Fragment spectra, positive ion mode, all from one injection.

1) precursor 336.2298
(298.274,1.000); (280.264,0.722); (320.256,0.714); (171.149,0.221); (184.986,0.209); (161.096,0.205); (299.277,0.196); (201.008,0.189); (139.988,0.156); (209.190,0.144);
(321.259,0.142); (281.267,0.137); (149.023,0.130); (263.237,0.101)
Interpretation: Ion formula C18H35KNO2+; adduct and structure open. Another ion of the same compound would help confirm this. Much of the strong signal is not assigned to this ion.

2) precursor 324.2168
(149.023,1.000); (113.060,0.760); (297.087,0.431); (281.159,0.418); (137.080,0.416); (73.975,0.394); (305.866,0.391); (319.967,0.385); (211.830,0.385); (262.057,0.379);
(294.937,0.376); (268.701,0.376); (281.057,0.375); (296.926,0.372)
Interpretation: Ion formula probably C18H30NO4+. Much of the strong signal is not assigned to this ion. Energy setting: 30.

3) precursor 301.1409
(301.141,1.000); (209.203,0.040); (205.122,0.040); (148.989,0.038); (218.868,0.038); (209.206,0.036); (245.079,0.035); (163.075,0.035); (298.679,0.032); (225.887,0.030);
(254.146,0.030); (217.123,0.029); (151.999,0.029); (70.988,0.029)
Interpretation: Ion formula probably C16H22NaO4+. A better scan would help confirm this. Energy setting: 30.

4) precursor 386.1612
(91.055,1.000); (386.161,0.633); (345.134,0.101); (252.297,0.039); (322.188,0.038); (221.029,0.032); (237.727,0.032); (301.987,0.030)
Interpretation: Ion formula probably C22H20N5O2+. Energy setting: 30.
Ranked candidates for C22H19N5O2 [M+H]+: N#CCCN(Cc1ccccc1)c1ccc(N=Nc2ccc([N+](=O)[O-])cc2)cc1 (34%); none of these (66%)

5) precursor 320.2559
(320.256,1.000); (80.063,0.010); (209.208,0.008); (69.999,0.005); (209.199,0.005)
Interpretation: Ion formula C18H35NNaO2+; adduct and structure open. Another ion of the same compound would help confirm this. Energy setting: 30.

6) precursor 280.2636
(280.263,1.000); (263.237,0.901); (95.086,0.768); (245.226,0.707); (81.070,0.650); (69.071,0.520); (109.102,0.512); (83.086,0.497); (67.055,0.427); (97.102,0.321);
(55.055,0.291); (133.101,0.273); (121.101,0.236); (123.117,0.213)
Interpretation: Tentatively the lipid FA 18:2 amide (C18H33NO, [M+H]+). Energy setting: 30.

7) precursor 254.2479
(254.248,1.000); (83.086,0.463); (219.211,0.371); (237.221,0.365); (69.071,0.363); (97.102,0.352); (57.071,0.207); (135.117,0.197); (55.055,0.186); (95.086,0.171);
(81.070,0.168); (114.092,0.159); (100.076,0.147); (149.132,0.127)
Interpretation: Ion C16H32NO+, likely [M+H]+ of C16H31NO; structure open. Energy setting: 30.

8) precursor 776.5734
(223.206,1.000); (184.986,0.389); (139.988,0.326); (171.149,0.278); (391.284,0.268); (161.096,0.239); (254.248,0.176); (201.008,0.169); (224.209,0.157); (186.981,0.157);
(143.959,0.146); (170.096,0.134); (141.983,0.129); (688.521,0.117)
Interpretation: Fragments with one fitting formula: 170.096 C12H12N+, 161.096 C11H13O+.
